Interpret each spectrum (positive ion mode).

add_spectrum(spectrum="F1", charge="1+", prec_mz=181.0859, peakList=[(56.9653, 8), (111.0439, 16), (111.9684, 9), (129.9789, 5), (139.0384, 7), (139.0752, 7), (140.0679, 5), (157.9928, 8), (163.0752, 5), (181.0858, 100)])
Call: Composition C10H13O3+; not identified further. tR 184 s.

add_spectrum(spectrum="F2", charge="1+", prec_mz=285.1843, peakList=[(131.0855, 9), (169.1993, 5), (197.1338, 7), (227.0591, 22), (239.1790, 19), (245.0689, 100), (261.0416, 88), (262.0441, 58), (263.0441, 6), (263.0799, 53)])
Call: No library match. No formula scored well. Neutral losses: CH2O2 to 239.1790. Fragments with one fitting formula: 131.0855 C10H11+. tR 191 s.

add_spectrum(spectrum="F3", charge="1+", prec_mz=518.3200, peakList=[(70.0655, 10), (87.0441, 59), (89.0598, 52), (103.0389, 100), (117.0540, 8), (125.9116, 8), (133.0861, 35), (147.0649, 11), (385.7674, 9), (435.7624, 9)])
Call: C22H48NO12+; most likely C22H44O12 as [M+NH4]+. No structure assigned. Class: Carboxylic acids and derivatives. (p = 0.88). tR 191 s.
Assigned peaks: 87.0441 = C4H7O2+ | 89.0598 = C4H9O2+ | 103.0389 = C4H7O3+ | 117.0540 = C5H9O3+ | 133.0861 = C6H13O3+ | 147.0649 = C6H11O4+
Possible structures for C22H44O12 [M+NH4]+ (probability): CCOC(=O)COCCOCCOCCOCCOCCOCCOCCOCCOCCO (in silico): 0.20 | COC(=O)CCOCCOCCOCCOCCOCCOCCOCCOCCOCCO: 0.03 | not listed: 0.77

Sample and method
Species: Homo sapiens
Instrument: Q Exactive
Sample: time: 10:00 h; extract: 80% methanol; material: saliva
Project: SEED - Saliva Dataset
Tags: saliva, human, SEED
Accession: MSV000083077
